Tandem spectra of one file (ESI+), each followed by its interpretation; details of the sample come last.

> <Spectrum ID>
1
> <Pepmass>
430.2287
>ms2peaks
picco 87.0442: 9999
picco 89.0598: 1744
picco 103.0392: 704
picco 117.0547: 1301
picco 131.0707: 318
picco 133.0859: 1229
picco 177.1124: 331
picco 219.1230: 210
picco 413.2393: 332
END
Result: [M+NH4]+ of C17H32O11; best candidate, uncertain: COC(=O)COCCOCCOCCOCCOCCOCCOCC(=O)O. It comes off at 4.4 min.
Peaks: 133.0859 = C6H13O3+ | 117.0547 = C5H9O3+ | 103.0392 = C4H7O3+ | 89.0598 = C4H9O2+ | 87.0442 = C4H7O2+
Structure candidates for C17H32O11 [M+NH4]+, most likely first: COC(=O)COCCOCCOCCOCCOCCOCCOCC(=O)O 57% | something else 43%

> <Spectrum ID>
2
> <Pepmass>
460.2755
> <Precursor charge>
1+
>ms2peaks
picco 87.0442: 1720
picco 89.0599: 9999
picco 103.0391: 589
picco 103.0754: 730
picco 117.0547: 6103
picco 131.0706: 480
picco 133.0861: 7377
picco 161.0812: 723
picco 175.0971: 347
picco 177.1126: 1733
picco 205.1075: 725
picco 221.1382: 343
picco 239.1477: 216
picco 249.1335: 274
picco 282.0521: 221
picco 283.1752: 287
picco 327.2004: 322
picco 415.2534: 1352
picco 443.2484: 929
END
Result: Likely COC(=O)COCCOCCOCCOCCOCCOCCOCCOCCO (C19H38O11, [M+NH4]+). Class: Carboxylic acids and derivatives. It comes off at 4.4 min.
Peaks: 443.2484 = C19H39O11+ (loss of NH3) | 415.2534 = C18H39O10+ (loss of CH3NO) | 205.1075 = C9H17O5+ | 177.1126 = C8H17O4+ (*CCOCCOCCOCCO) | 161.0812 = C7H13O4+ | 133.0861 = C6H13O3+ (*CCOCCOCCO) | 131.0706 = C6H11O3+ | 117.0547 = C5H9O3+ | 103.0754 = C5H11O2+ | 103.0391 = C4H7O3+ | 89.0599 = C4H9O2+ (*CCOCCO) | 87.0442 = C4H7O2+
Structure candidates for C19H38O11 [M+NH4]+, most likely first: COC(=O)COCCOCCOCCOCCOCCOCCOCCOCCO 72% | O=C(O)CCOCCOCCOCCOCCOCCOCCOCCOCCO 5% | something else 23%

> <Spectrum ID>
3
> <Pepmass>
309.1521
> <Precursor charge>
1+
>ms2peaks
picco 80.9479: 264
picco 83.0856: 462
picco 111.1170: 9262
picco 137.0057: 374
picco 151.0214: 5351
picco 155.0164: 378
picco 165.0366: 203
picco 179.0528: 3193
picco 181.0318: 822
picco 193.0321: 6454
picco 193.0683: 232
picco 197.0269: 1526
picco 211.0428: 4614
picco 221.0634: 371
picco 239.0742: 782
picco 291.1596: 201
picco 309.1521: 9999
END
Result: C17H25O3S+; most likely C17H24O3S as [M+H]+. No structure assigned. It comes off at 4.4 min.
Peaks: 309.1521 = C17H25O3S+ precursor | 239.0742 = C12H15O3S+ (loss of C5H10) | 221.0634 = C12H13O2S+ (loss of C5H12O) | 211.0428 = C10H11O3S+ (loss of C7H14) | 197.0269 = C9H9O3S+ (loss of C8H16) | 193.0321 = C10H9O2S+ (loss of C7H16O) | 181.0318 = C9H9O2S+ (loss of C8H16O) | 179.0528 = C10H11OS+ (loss of C7H14O2) | 155.0164 = C7H7O2S+ (loss of C10H18O) | 151.0214 = C8H7OS+ (loss of C9H18O2) | 137.0057 = C7H5OS+ (loss of C10H20O2) | 111.1170 = C8H15+ (loss of C9H10O3S) | 83.0856 = C6H11+

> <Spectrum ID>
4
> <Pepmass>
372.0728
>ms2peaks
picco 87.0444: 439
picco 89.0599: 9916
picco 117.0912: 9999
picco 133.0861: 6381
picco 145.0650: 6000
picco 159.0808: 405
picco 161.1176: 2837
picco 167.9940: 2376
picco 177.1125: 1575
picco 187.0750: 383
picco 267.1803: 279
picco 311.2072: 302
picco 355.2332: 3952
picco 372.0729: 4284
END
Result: Ranked ion formulas (unconfirmed): C16H16ClN3NaO4+ (81% of fragment height). By mass alone: 161.1176 C8H17O3+, 133.0861 C6H13O3+, 117.0912 C6H13O2+, 89.0599 C4H9O2+. It comes off at 4.4 min.

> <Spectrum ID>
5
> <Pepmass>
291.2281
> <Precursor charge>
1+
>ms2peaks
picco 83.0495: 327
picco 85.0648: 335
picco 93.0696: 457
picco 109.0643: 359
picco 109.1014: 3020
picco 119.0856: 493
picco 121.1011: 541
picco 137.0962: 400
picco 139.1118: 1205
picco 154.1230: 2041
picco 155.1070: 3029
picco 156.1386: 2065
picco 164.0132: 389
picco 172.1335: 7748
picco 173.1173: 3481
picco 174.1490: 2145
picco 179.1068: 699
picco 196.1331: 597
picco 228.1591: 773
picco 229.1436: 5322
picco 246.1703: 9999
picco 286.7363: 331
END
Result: C14H31N2O4+; most likely C14H27NO4 as [M+NH4]+. No structure assigned. It comes off at 4.4 min.
Peaks: 246.1703 = C12H24NO4+ (loss of C2H7N) | 228.1591 = C12H22NO3+ (loss of C2H9NO) | 196.1331 = C11H18NO2+ (loss of C3H13NO2) | 174.1490 = C9H20NO2+ (loss of C5H11NO2) | 173.1173 = C9H17O3+ (loss of C5H14N2O) | 172.1335 = C9H18NO2+ (loss of C5H13NO2) | 156.1386 = C9H18NO+ (loss of C5H13NO3) | 155.1070 = C9H15O2+ (loss of C5H16N2O2) | 154.1230 = C9H16NO+ (loss of C5H15NO3) | 139.1118 = C9H15O+ (loss of C5H16N2O3) | 137.0962 = C9H13O+ (loss of C5H18N2O3) | 121.1011 = C9H13+ (loss of C5H18N2O4) | 119.0856 = C9H11+ (loss of C5H20N2O4) | 109.1014 = C8H13+ (loss of C6H18N2O4) | 93.0696 = C7H9+ (loss of C7H22N2O4)

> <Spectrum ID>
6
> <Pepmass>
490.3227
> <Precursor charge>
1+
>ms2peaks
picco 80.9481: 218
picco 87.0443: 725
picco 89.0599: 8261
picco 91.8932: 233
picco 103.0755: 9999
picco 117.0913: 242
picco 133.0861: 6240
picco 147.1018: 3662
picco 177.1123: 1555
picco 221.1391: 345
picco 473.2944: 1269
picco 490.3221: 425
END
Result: Likely COCCOCCOCCOCCOCCOCCOCCOCCOCCOCCO (C21H44O11, [M+NH4]+). Class: Organooxygen compounds. It comes off at 4.4 min.
Peaks: 490.3221 = C21H48NO11+ precursor | 177.1123 = C8H17O4+ | 147.1018 = C7H15O3+ (*CCOCCOCCOC) | 133.0861 = C6H13O3+ | 103.0755 = C5H11O2+ (*CCOCCOC) | 89.0599 = C4H9O2+ | 87.0443 = C4H7O2+
Structure candidates for C21H44O11 [M+NH4]+, most likely first: COCCOCCOCCOCCOCCOCCOCCOCCOCCOCCO 75% | something else 25%

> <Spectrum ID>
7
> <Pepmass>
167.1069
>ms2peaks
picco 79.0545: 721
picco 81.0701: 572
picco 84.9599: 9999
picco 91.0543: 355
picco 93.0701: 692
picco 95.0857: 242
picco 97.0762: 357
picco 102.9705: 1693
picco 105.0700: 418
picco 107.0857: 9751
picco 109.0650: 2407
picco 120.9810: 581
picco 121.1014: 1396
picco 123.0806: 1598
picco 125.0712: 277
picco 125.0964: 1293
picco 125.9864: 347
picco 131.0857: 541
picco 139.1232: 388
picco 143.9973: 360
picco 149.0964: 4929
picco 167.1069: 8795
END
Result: The ion is C10H15O2+. It comes off at 4.5 min.
Peaks: 167.1069 = C10H15O2+ precursor | 149.0964 = C10H13O+ (loss of H2O) | 131.0857 = C10H11+ (loss of 2 H2O) | 125.0964 = C8H13O+ (loss of C2H2O) | 123.0806 = C8H11O+ (loss of C2H4O) | 121.1014 = C9H13+ (loss of CH2O2) | 109.0650 = C7H9O+ (loss of C3H6O) | 107.0857 = C8H11+ (loss of C2H4O2) | 105.0700 = C8H9+ (loss of C2H6O2) | 93.0701 = C7H9+ (loss of C3H6O2) | 81.0701 = C6H9+ (loss of C4H6O2) | 79.0545 = C6H7+ (loss of C4H8O2)

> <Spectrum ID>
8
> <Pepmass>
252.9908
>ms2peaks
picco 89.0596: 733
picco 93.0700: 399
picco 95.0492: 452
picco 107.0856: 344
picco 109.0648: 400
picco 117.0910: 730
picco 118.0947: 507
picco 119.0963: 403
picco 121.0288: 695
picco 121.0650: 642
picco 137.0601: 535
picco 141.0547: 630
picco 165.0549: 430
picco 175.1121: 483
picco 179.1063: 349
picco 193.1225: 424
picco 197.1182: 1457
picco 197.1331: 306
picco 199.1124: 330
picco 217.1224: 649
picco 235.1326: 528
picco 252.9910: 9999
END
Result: No annotation. It comes off at 4.5 min.

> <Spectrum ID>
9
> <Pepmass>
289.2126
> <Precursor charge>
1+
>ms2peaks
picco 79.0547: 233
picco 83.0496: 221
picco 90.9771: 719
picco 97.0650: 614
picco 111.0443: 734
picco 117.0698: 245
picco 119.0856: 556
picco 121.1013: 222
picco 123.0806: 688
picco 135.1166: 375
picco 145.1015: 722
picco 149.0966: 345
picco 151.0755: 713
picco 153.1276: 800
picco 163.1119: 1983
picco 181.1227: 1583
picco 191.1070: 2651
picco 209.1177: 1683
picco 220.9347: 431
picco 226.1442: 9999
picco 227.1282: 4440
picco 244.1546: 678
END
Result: Best ion formula, uncertain: C14H29N2O4+. It comes off at 4.6 min.
Peaks: 244.1546 = C12H22NO4+ (loss of C2H7N) | 226.1442 = C12H20NO3+ (loss of C2H9NO) | 181.1227 = C11H17O2+ (loss of C3H12N2O2) | 163.1119 = C11H15O+ (loss of C3H14N2O3) | 153.1276 = C10H17O+ (loss of C4H12N2O3) | 151.0755 = C9H11O2+ (loss of C5H18N2O2) | 145.1015 = C11H13+ (loss of C3H16N2O4) | 123.0806 = C8H11O+ (loss of C6H18N2O3) | 119.0856 = C9H11+ (loss of C5H18N2O4) | 111.0443 = C6H7O2+ (loss of C8H22N2O2) | 97.0650 = C6H9O+ (loss of C8H20N2O3)

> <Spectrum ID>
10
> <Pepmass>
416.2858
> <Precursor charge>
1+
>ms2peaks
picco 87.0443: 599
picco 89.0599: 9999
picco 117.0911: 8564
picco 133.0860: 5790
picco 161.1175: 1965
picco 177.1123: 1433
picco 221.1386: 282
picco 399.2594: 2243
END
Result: Likely 3,6,9,12,15,18,21,24-octaoxahexacosan-1-ol, CCOCCOCCOCCOCCOCCOCCOCCOCCO (C18H38O9, [M+NH4]+). Class: Organooxygen compounds. It comes off at 4.6 min.
Peaks: 399.2594 = C18H39O9+ (loss of NH3) | 177.1123 = C8H17O4+ | 161.1175 = C8H17O3+ (*CCOCCOCCOCC) | 133.0860 = C6H13O3+ | 117.0911 = C6H13O2+ (*CCOCCOCC) | 89.0599 = C4H9O2+ | 87.0443 = C4H7O2+
Structure candidates for C18H38O9 [M+NH4]+, most likely first: 3,6,9,12,15,18,21,24-octaoxahexacosan-1-ol, CCOCCOCCOCCOCCOCCOCCOCCOCCO 72% | something else 28%

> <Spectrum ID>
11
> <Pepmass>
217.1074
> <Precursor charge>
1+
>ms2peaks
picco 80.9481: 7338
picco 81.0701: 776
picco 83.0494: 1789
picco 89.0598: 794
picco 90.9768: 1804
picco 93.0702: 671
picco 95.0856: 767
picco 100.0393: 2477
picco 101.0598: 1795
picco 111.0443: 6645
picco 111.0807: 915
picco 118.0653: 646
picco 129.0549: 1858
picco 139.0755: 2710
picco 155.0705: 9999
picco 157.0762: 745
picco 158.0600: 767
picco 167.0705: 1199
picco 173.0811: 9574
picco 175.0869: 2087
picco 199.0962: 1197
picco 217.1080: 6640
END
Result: C10H17O5+; most likely C10H16O5 as [M+H]+. No structure assigned. It comes off at 4.6 min.
Peaks: 217.1080 = C10H17O5+ precursor | 199.0962 = C10H15O4+ (loss of H2O) | 173.0811 = C8H13O4+ (loss of C2H4O) | 167.0705 = C9H11O3+ (loss of CH6O2) | 155.0705 = C8H11O3+ (loss of C2H6O2) | 139.0755 = C8H11O2+ (loss of C2H6O3) | 129.0549 = C6H9O3+ (loss of C4H8O2) | 111.0807 = C7H11O+ (loss of C3H6O4) | 111.0443 = C6H7O2+ (loss of C4H10O3) | 101.0598 = C5H9O2+ (loss of C5H8O3) | 95.0856 = C7H11+ (loss of C3H6O5) | 93.0702 = C7H9+ (loss of C3H8O5) | 89.0598 = C4H9O2+ (loss of C6H8O3) | 83.0494 = C5H7O+ (loss of C5H10O4) | 81.0701 = C6H9+ (loss of C4H8O5)
Structure candidates, most likely first: Lactone G (AA-DEG), O=C1CCCCC(=O)OCCOCCO1 as [M+H]+ 29% | bis(2-hydroxyethyl) hexanedioate, O=C(CCCCC(=O)OCCO)OCCO as [M+H-H2O]+ 5% | something else 66%

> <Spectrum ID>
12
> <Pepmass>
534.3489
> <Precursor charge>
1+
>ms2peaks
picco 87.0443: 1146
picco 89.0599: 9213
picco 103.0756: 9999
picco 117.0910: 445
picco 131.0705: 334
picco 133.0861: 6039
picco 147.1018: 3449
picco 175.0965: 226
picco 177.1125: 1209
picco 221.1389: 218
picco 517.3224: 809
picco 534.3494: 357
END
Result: Likely COCCOCCOCCOCCOCCOCCOCCOCCOCCOCCOCCO (C23H48O12, [M+NH4]+). Class: Organooxygen compounds. It comes off at 4.7 min.
Peaks: 534.3494 = C23H52NO12+ precursor | 517.3224 = C23H49O12+ (loss of NH3) | 177.1125 = C8H17O4+ | 147.1018 = C7H15O3+ (*CCOCCOCCOC) | 133.0861 = C6H13O3+ | 117.0910 = C6H13O2+ | 103.0756 = C5H11O2+ (*CCOCCOC) | 89.0599 = C4H9O2+ | 87.0443 = C4H7O2+
Structure candidates for C23H48O12 [M+NH4]+, most likely first: COCCOCCOCCOCCOCCOCCOCCOCCOCCOCCOCCO 77% | something else 23%

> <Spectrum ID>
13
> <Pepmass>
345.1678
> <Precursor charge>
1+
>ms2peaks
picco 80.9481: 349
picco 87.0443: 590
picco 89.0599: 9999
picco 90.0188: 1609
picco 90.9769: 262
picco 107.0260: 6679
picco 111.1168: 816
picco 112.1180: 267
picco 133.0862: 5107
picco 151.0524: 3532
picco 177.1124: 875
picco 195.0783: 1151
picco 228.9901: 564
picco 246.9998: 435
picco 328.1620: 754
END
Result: [M+H]+ of C14H29ClO7; best candidate, uncertain: OCCOCCOCCOCCOCCOCCOCCCl. Class: Organooxygen compounds. It comes off at 4.7 min.
Peaks: 195.0783 = C8H16ClO3+ (loss of C6H14O4) | 177.1124 = C8H17O4+ (loss of C6H13ClO3) | 151.0524 = C6H12ClO2+ (loss of C8H18O5) | 133.0862 = C6H13O3+ | 111.1168 = C8H15+ | 107.0260 = C4H8ClO+ | 89.0599 = C4H9O2+ | 87.0443 = C4H7O2+
Structure candidates for C14H29ClO7 [M+H]+, most likely first: OCCOCCOCCOCCOCCOCCOCCCl 56% | something else 44%

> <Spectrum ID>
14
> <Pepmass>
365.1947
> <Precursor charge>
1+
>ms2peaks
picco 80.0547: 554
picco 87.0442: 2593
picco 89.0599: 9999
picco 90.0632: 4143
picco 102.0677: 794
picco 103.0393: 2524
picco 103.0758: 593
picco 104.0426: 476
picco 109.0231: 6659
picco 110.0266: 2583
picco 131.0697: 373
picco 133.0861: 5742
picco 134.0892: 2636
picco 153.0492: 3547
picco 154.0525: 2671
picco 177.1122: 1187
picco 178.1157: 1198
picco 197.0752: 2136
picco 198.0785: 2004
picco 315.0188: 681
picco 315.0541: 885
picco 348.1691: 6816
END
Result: Mass differences fit NH3 to 348.1691. By mass alone: 133.0861 C6H13O3+, 103.0758 C5H11O2+, 103.0393 C4H7O3+, 89.0599 C4H9O2+, 87.0442 C4H7O2+. It comes off at 4.7 min.

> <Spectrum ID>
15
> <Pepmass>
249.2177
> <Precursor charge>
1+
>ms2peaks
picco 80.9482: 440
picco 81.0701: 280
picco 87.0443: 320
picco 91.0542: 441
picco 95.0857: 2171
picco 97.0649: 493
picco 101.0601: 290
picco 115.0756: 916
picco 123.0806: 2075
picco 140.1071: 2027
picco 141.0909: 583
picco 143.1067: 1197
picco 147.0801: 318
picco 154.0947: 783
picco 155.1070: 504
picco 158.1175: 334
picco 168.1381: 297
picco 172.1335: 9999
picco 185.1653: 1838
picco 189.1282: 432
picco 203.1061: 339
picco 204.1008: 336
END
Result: Ranked ion formulas (unconfirmed): C12H29N2O3+ (56% of fragment height). It comes off at 4.7 min.

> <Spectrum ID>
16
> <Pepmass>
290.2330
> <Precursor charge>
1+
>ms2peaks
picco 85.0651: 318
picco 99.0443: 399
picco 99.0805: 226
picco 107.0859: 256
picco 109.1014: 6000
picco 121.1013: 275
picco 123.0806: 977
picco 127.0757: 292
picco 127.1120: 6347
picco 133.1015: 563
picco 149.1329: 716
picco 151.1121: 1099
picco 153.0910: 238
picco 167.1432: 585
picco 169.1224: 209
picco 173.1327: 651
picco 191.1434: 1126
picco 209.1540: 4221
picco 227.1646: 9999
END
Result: Best ion formula, uncertain: C15H32NO4+. It comes off at 4.7 min.
Peaks: 227.1646 = C13H23O3+ (loss of C2H9NO) | 209.1540 = C13H21O2+ (loss of C2H11NO2) | 191.1434 = C13H19O+ (loss of C2H13NO3) | 173.1327 = C13H17+ (loss of C2H15NO4) | 151.1121 = C10H15O+ (loss of C5H17NO3) | 149.1329 = C11H17+ (loss of C4H15NO4) | 133.1015 = C10H13+ (loss of C5H19NO4) | 127.1120 = C8H15O+ (loss of C7H17NO3) | 123.0806 = C8H11O+ (loss of C7H21NO3) | 109.1014 = C8H13+ (loss of C7H19NO4)

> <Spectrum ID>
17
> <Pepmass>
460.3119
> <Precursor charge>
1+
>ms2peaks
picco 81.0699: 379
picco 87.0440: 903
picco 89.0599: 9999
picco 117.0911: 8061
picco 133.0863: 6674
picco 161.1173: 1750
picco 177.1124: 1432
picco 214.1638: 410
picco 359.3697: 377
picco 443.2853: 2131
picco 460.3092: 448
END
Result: Likely PEG-10EO, CCOCCOCCOCCOCCOCCOCCOCCOCCOCCO (C20H42O10, [M+NH4]+). Class: Organooxygen compounds. It comes off at 4.8 min.
Peaks: 460.3092 = C20H46NO10+ precursor | 443.2853 = C20H43O10+ (loss of NH3) | 177.1124 = C8H17O4+ | 161.1173 = C8H17O3+ (*CCOCCOCCOCC) | 133.0863 = C6H13O3+ | 117.0911 = C6H13O2+ (*CCOCCOCC) | 89.0599 = C4H9O2+ | 87.0440 = C4H7O2+
Structure candidates for C20H42O10 [M+NH4]+, most likely first: PEG-10EO, CCOCCOCCOCCOCCOCCOCCOCCOCCOCCO 73% | something else 27%

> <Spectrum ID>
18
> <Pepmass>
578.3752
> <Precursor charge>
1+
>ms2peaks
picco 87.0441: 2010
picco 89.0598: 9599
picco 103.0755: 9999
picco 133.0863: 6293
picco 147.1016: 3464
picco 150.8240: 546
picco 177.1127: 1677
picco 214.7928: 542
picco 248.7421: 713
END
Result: [M+NH4]+ of C25H52O13; best candidate, uncertain: COCCOCCOCCOCCOCCOCCOCCOCCOCCOCCOCCOCCO. Class: Organooxygen compounds. It comes off at 4.8 min.
Peaks: 177.1127 = C8H17O4+ | 147.1016 = C7H15O3+ | 133.0863 = C6H13O3+ | 103.0755 = C5H11O2+ | 89.0598 = C4H9O2+ | 87.0441 = C4H7O2+
Structure candidates for C25H52O13 [M+NH4]+, most likely first: COCCOCCOCCOCCOCCOCCOCCOCCOCCOCCOCCOCCO 70% | something else 30%

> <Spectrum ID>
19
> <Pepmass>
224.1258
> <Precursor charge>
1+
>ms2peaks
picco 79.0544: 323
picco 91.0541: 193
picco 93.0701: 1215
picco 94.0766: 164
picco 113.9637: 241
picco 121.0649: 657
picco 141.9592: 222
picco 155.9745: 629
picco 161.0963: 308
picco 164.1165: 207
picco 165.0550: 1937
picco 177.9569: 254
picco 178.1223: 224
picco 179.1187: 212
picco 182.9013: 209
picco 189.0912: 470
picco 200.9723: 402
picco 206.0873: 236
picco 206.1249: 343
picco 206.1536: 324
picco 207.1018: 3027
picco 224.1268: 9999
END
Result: The ion is C10H19NNaO3+. Another ion of the same compound would help confirm this. It comes off at 4.9 min.

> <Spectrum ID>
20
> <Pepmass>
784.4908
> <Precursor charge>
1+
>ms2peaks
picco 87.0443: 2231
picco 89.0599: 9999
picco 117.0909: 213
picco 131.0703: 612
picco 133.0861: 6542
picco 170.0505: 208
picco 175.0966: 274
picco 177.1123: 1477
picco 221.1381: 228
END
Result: Likely HO-PEG17-OH, OCCOCCOCCOCCOCCOCCOCCOCCOCCOCCOCCOCCOCCOCCOCCOCCOCCO (C34H70O18, [M+NH4]+). It comes off at 4.9 min.
Peaks: 177.1123 = C8H17O4+ (*CCOCCOCCOCCO) | 133.0861 = C6H13O3+ (*CCOCCOCCO) | 131.0703 = C6H11O3+ | 89.0599 = C4H9O2+ (*CCOCCO) | 87.0443 = C4H7O2+
Structure candidates for C34H70O18 [M+NH4]+, most likely first: HO-PEG17-OH, OCCOCCOCCOCCOCCOCCOCCOCCOCCOCCOCCOCCOCCOCCOCCOCCOCCO 87% | something else 13%

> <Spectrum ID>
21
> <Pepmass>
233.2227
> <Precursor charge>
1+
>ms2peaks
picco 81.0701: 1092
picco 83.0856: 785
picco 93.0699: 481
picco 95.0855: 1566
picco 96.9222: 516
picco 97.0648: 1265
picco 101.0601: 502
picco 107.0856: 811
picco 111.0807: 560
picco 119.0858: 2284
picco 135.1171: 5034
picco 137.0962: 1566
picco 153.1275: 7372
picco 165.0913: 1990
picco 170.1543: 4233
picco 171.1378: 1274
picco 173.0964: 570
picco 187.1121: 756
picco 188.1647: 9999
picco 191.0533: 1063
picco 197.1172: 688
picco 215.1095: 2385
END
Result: Best ion formula, uncertain: C12H29N2O2+. Another ion of the same compound would help confirm this. It comes off at 4.9 min.

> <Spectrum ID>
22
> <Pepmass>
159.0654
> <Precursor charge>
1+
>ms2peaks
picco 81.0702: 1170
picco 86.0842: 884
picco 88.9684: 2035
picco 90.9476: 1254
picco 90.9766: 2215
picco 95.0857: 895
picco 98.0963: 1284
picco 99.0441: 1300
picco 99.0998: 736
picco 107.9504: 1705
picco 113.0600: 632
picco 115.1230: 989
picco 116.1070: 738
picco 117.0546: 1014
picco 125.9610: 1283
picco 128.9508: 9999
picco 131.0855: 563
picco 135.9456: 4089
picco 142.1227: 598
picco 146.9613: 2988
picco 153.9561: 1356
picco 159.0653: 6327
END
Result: Best ion formula, uncertain: C7H11O4+. A better scan would help confirm this. Much of the strong signal is not assigned to this ion. It comes off at 4.9 min.

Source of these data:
Source given for the study: Ocean Environmental Samples
Instrument: Q Exactive
Study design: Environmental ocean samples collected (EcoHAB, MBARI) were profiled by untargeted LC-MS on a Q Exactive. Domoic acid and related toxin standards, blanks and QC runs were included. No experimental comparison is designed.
Method: Q Exactive
Dataset: 220420 EcoHABMBARI0421 EnvMetabOrbi
Repository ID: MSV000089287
